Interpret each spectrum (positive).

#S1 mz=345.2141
70.067:8.1 84.083:54.5 86.098:23.0[C5H12N+] 110.073:6.7[C5H8N3+] 114.091:9.6
129.103:100.0[C6H13N2O+] 130.086:6.9 139.086:7.8 181.097:6.9 183.112:7.7
187.110:7.1[C8H15N2O3+] 196.061:8.9 204.136:10.9[C8H18N3O3+] 214.119:6.7[C9H16N3O3+] 231.098:40.8[C9H15N2O5+]
252.170:16.1 270.179:7.0 327.204:9.4[C15H27N4O4+ (loss of H2O)]
Annotation?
Ion formula probably C15H29N4O5+. tR 0.8 min.

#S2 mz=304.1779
86.098:2.5 91.055:9.9[C7H7+] 98.061:18.6[C5H8NO+] 120.082:19.3[C8H10N+] 130.066:3.8
147.093:2.2 172.113:10.9[C12H14N+] 175.088:15.4[C10H11N2O+] 200.108:23.5[C13H14NO+] 201.111:3.0
217.134:63.3[C13H17N2O+ (loss of C2H5N3O)] 218.137:7.8 244.146:2.6 245.129:100.0[C14H17N2O2+ (loss of CH5N3)] 246.132:13.8
287.151:5.2[C15H19N4O2+ (loss of NH3)] 304.177:19.9[precursor]
What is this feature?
[M+H]+ of C15H21N5O2; probably N=C(N)NCCCC1NC(=O)C(Cc2ccccc2)NC1=O or a near isomer. Class: Carboxylic acids and derivatives. tR 0.9 min.
Structure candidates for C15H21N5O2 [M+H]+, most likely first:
  N=C(N)NCCCC1NC(=O)C(Cc2ccccc2)NC1=O, p=74%
  none of these, p=26%

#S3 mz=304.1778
91.056:7.6[C7H7+] 98.062:16.1[C5H8NO+] 120.082:18.9[C8H10N+] 130.066:4.1[C9H8N+] 147.093:2.5
172.113:11.2[C12H14N+] 175.088:18.4[C10H11N2O+] 200.108:23.1[C13H14NO+] 201.111:2.6 203.081:2.1
216.151:2.4 217.135:59.5[C13H17N2O+ (loss of C2H5N3O)] 218.137:7.0 244.146:3.6 245.129:100.0[C14H17N2O2+ (loss of CH5N3)]
246.132:13.0 287.150:4.5 304.178:18.2[precursor]
Which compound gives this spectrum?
[M+H]+ of C15H21N5O2; probably N=C(N)NCCCC1NC(=O)C(Cc2ccccc2)NC1=O or a near isomer. tR 0.9 min.
Structure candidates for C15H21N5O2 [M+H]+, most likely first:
  N=C(N)NCCCC1NC(=O)C(Cc2ccccc2)NC1=O, p=74%
  none of these, p=26%

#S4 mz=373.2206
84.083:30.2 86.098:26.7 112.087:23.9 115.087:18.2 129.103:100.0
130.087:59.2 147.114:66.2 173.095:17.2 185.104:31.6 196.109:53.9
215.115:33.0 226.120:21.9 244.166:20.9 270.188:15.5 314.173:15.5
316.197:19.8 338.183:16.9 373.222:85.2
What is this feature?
By mass alone: 147.114 C6H15N2O2+, 129.103 C6H13N2O+, 115.087 C5H11N2O+, 112.087 C5H10N3+, 86.098 C5H12N+. Often a marker: 86.098 (leucine or isoleucine immonium); isomers are possible. tR 0.9 min.

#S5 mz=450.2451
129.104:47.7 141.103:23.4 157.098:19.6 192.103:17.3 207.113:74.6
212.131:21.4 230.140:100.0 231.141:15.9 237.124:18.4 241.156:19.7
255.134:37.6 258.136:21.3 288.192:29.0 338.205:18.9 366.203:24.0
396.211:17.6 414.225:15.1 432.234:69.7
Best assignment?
Neutral losses: 2 H2O to 414.225, C6H10O5 to 288.192. By mass alone: 129.104 C6H13N2O+. tR 1.0 min.

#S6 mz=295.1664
69.072:4.6 84.045:12.1[C4H6NO+] 84.082:7.6[C5H10N+] 86.098:78.3[C5H12N+] 110.072:79.4
119.050:9.0[C8H7O+] 120.082:100.0[C8H10N+] 121.085:9.4 123.045:12.5[C7H7O2+] 129.104:4.8[C6H13N2O+]
136.065:67.9[C7H8N2O+•] 138.066:5.6 147.041:7.9[C4H7N2O4+] 165.056:20.2[C9H9O3+] 166.060:9.9
166.087:20.5[C9H12NO2+] 182.087:6.1 269.163:5.6
Annotation?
Ion C15H23N2O4+, likely [M+H]+ of C15H22N2O4; structure open. tR 1.1 min.
Structure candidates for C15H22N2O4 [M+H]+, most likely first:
  H-Leu-Tyr-OH, CC(C)CC(N)C(=O)NC(Cc1ccc(O)cc1)C(=O)O, p=12%
  Ile-Tyr, CCC(C)C(N)C(=O)NC(Cc1ccc(O)cc1)C(=O)O, p=3%
  none of these, p=85%

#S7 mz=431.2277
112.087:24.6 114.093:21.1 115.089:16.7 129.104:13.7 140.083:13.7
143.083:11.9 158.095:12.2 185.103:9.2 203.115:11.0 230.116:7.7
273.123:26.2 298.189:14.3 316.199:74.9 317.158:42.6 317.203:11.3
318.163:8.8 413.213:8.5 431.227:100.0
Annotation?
By mass alone: 114.093 C6H12NO+, 112.087 C5H10N3+. tR 1.1 min.

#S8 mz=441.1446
97.030:5.1[C5H5O2+] 108.045:36.7[C6H6NO+] 122.062:11.1 124.039:12.3 124.088:55.6[C6H10N3+]
136.075:5.3 145.050:11.5[C6H9O4+] 153.042:9.3[C5H5N4O2+] 156.012:24.2[C6H6NO2S+] 186.034:33.3
204.045:87.3[C6H10N3O3S+] 205.047:7.4 213.116:5.4[C12H13N4+] 279.092:9.1[C11H19O6S+] 286.094:25.1[C12H16NO7+]
318.065:24.7 321.103:12.9 441.145:100.0[precursor]
Which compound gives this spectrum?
[M+H]+ of C18H24N4O7S; best candidate, uncertain: Cc1cc(C)nc(NS(=O)(=O)c2ccc(NC3OC(CO)C(O)C(O)C3O)cc2)n1. tR 1.1 min.
Structure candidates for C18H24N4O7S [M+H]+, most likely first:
  Cc1cc(C)nc(NS(=O)(=O)c2ccc(NC3OC(CO)C(O)C(O)C3O)cc2)n1, p=63%
  none of these, p=37%

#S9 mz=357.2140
70.067:18.0 84.082:9.6[C5H10N+] 86.098:25.7 126.054:4.8 127.087:41.9[C6H11N2O+]
129.102:30.6[C6H13N2O+] 132.103:7.3[C6H14NO2+] 143.118:32.8[C7H15N2O+] 155.082:100.0[C7H11N2O2+] 155.119:4.1[C8H15N2O+]
156.085:6.1 171.114:8.5[C8H15N2O2+] 203.139:11.5 210.125:9.8[C10H16N3O2+] 228.136:11.9[C10H18N3O3+]
245.113:9.0 268.167:4.6[C13H22N3O3+ (loss of C3H7NO2)] 357.215:5.6[precursor]
What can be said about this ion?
Ion formula probably C16H29N4O5+. May be an in-source fragment. tR 1.1 min.

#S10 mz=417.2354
84.082:29.1[C5H10N+] 86.098:5.6[C5H12N+] 114.091:4.6[C6H12NO+] 129.103:100.0[C6H13N2O+] 130.106:8.1
139.086:4.2 197.130:4.6[C10H17N2O2+] 243.135:5.9[C11H19N2O4+] 252.172:39.6[C13H22N3O2+] 253.176:5.0
258.147:5.2[C11H20N3O4+] 259.130:7.3[C11H19N2O5+] 268.129:7.2 276.155:11.5 286.139:10.5
399.226:12.8[C18H31N4O6+ (loss of H2O)] 400.221:4.2 417.237:14.6[precursor]
What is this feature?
Ion C18H33N4O7+, likely [M+H]+ of C18H32N4O7; structure open. tR 1.2 min.
Structure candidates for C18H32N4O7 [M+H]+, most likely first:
  CC(C)CC(NC=O)C(=O)NC(CCCCN)C(=O)NC(CCC(=O)O)C(=O)O (in silico), p=8%
  CCC(C)C(NC=O)C(=O)NC(CCCCN)C(=O)NC(CCC(=O)O)C(=O)O (in silico), p=3%
  none of these, p=89%

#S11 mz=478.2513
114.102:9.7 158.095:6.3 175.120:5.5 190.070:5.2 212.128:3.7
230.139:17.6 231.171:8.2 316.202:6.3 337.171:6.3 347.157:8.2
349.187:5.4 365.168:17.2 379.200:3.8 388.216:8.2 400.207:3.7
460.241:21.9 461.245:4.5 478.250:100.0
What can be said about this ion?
Neutral losses: C6H6 to 400.207. tR 1.2 min.

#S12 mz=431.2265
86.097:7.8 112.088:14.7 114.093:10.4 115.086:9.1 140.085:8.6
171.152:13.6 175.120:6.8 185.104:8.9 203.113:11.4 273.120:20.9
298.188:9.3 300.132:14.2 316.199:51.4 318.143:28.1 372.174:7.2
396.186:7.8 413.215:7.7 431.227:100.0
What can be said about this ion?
By mass alone: 86.097 C5H12N+. Often a marker: 86.097 (leucine or isoleucine immonium); isomers are possible. tR 1.3 min.

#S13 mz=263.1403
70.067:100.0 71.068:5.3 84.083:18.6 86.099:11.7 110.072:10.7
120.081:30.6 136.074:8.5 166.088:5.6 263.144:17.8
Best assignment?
By mass alone: 166.088 C9H12NO2+, 120.081 C8H10N+, 110.072 C5H8N3+. Often a marker: 120.081 (phenylalanine immonium); isomers are possible. tR 1.3 min.

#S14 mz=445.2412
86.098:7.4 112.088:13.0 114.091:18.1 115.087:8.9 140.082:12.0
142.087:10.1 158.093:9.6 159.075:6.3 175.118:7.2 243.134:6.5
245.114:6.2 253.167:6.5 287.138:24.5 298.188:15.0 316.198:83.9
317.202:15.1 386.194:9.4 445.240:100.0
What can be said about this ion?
Neutral losses: C5H7NO3 to 316.198. By mass alone: 140.082 C6H10N3O+, 115.087 C5H11N2O+. tR 1.4 min.

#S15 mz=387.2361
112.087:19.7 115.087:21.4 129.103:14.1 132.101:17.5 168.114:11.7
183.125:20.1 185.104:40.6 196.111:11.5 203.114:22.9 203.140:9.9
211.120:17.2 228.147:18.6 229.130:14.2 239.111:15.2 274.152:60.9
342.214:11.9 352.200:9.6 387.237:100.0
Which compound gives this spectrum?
Neutral losses: H2O + NH3 to 352.200. By mass alone: 168.114 C8H14N3O+, 115.087 C5H11N2O+, 112.087 C5H10N3+. tR 1.5 min.

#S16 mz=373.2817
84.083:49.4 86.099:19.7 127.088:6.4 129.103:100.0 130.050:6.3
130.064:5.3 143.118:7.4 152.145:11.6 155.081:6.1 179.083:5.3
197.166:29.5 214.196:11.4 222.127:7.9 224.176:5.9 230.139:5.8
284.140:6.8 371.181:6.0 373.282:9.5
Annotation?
By mass alone: 152.145 C10H18N+, 130.050 C5H8NO3+, 127.088 C6H11N2O+. tR 1.7 min.

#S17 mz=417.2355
84.083:13.6 86.099:18.6 129.103:100.0[C6H13N2O+] 130.051:9.7[C5H8NO3+] 130.107:7.6
139.087:14.5[C7H11N2O+] 169.134:41.5[C9H17N2O+] 197.128:10.7 208.106:9.4 230.138:7.9
240.134:20.0 250.118:25.6 253.122:6.2 260.195:6.4 268.129:30.4
304.155:9.2 399.222:11.6 417.239:8.1[precursor]
What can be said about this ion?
Ion C18H33N4O7+, likely [M+H]+ of C18H32N4O7; structure open. tR 1.8 min.

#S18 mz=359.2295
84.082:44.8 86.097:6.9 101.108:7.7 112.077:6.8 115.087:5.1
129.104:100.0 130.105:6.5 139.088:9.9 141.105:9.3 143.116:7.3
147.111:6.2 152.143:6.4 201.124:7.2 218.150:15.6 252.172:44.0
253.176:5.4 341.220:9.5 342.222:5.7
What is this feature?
Ion C16H31N4O5+, likely [M+H]+ of C16H30N4O5; structure open. tR 1.8 min.

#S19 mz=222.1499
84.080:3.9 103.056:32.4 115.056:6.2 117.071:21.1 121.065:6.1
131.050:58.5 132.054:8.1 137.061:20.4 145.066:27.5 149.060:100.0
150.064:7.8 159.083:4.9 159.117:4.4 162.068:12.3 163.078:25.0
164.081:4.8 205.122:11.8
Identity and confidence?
Neutral losses: C3H9N to 163.078. By mass alone: 117.071 C9H9+. tR 1.8 min.

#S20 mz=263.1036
84.081:5.2[C5H10N+] 91.055:100.0[C7H7+] 92.059:8.9 110.073:5.8 120.082:53.3[C8H10N+]
121.086:3.5 130.066:45.4[C9H8N+] 136.077:4.8[C8H10NO+] 147.094:20.3[C9H11N2+] 157.078:15.9[C10H9N2+]
158.062:10.9[C10H8NO+] 175.087:70.7[C10H11N2O+ (loss of C3H4O3)] 176.087:7.2 203.082:22.5[C11H11N2O2+ (loss of C2H4O2)] 245.093:8.9[C13H13N2O3+ (loss of H2O)]
Annotation?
[M+H]+ of C13H14N2O4; probably O=C(O)CC1NC(=O)C(Cc2ccccc2)NC1=O or a near isomer. tR 2.0 min.
Structure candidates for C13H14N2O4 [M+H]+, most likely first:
  O=C(O)CC1NC(=O)C(Cc2ccccc2)NC1=O, p=71%
  6-amino-3-benzyl-1,4-oxazocane-2,5,8-trione, NC1CC(=O)OC(=O)C(Cc2ccccc2)NC1=O, p=4%
  none of these, p=25%

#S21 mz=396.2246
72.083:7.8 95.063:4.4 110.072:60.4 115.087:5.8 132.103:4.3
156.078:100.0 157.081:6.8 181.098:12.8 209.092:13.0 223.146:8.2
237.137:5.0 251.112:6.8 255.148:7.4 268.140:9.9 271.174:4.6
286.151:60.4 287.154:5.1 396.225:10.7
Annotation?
By mass alone: 156.078 C6H10N3O2+, 115.087 C5H11N2O+, 110.072 C5H8N3+. Often a marker: 110.072 (histidine immonium); isomers are possible. tR 2.2 min.

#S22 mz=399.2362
86.098:4.5 112.088:7.0[C5H10N3+] 115.088:10.8[C5H11N2O+] 129.067:9.2[C5H9N2O2+] 132.102:6.2[C6H14NO2+]
154.062:4.8[C6H8N3O2+] 181.098:13.5[C9H13N2O2+] 209.093:27.4[C10H13N2O3+] 226.118:4.8 227.104:6.8[C10H15N2O4+]
240.147:7.6[C10H18N5O2+] 251.115:11.1[C11H15N4O3+] 268.142:9.0[C11H18N5O3+] 269.125:7.3 271.177:7.0
286.152:100.0[C11H20N5O4+] 287.155:13.9 399.236:59.7[precursor]
Annotation?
Ion C17H31N6O5+, likely [M+H]+ of C17H30N6O5; structure open. tR 2.3 min.

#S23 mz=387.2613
72.083:19.6 84.082:20.7[C5H10N+] 86.096:8.3 114.093:12.2[C6H12NO+] 129.103:46.3[C6H13N2O+]
130.087:100.0[C6H12NO2+] 147.114:97.5[C6H15N2O2+] 148.118:7.7 183.151:6.0[C10H19N2O+] 195.148:5.5
223.144:34.8 238.155:4.8 246.181:28.1 256.164:10.9 274.153:7.2
316.199:4.1 369.251:18.9[C18H33N4O4+ (loss of H2O)] 387.261:71.5[precursor]
Best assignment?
Ion C18H35N4O5+, likely [M+H]+ of C18H34N4O5; structure open. tR 2.3 min.

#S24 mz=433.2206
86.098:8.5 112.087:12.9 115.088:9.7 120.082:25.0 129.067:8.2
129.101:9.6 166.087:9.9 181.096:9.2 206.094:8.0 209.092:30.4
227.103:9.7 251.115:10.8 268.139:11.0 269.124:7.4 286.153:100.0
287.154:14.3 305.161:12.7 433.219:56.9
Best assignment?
By mass alone: 120.082 C8H10N+, 115.088 C5H11N2O+, 112.087 C5H10N3+. Often a marker: 120.082 (phenylalanine immonium); isomers are possible. tR 2.9 min.

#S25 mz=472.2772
86.098:20.4 124.090:13.8 157.098:40.3[C7H13N2O2+] 167.082:46.6[C8H11N2O2+] 173.131:26.5
175.108:18.2[C7H15N2O3+] 185.093:100.0[C8H13N2O3+] 185.167:8.5[C10H21N2O+] 186.094:12.0 201.129:12.2[C14H17O+]
204.044:14.2 244.131:9.4[C10H18N3O4+] 280.163:21.8[C9H22N5O5+] 281.165:8.7 298.178:30.7[C14H24N3O4+]
369.251:9.1[C18H33N4O4+] 470.272:23.4 472.284:14.4[precursor]
Annotation?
Ion C21H38N5O7+, likely [M+H]+ of C21H37N5O7; structure open. A better scan would help confirm this. tR 3.0 min.

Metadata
Source given for the study: food metagenome
MS platform: maXis
This injection: method: C18 reverse phase, positive ESI, maXis Impact HD; extract: ethanol-water (19:1); material: black ant
Project: GFOP - Food - Italy - Italy plate2
MassIVE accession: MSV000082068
